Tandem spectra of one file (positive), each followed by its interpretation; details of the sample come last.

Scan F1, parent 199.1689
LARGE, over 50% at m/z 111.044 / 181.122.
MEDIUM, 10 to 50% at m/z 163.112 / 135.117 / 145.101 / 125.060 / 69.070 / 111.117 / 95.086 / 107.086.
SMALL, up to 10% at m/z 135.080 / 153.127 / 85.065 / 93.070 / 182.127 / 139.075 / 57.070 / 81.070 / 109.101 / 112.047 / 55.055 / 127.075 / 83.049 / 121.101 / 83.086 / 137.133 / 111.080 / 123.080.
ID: Ion C12H23O2+, likely [M+H]+ of C12H22O2; structure open. Much of the strong signal is not assigned to this ion. Observed at 16.8 min.

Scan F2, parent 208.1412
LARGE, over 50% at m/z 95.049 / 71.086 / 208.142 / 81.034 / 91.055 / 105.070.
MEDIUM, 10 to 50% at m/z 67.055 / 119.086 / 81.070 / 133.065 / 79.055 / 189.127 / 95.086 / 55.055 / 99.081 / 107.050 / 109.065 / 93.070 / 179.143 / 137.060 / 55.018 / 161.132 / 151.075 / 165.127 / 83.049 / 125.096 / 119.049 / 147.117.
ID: Ion C13H19O2+, likely [M+H-H2O]+ of C13H20O3; structure open. The selected precursor is its M+1 isotope peak. Confidence 0.85. Observed at 16.7 min.

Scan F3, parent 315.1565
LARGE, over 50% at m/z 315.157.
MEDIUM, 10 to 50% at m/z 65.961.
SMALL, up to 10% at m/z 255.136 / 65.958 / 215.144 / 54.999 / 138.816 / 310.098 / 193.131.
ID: Best ion formula, uncertain: C17H24NaO4+. Observed at 17.2 min.

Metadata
Source: Pavona decussata
Instrument: ThermoTM Q-ExactiveTM mass spectrometer
Preparation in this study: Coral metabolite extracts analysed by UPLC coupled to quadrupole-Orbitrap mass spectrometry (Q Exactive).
Material: coral
Dataset: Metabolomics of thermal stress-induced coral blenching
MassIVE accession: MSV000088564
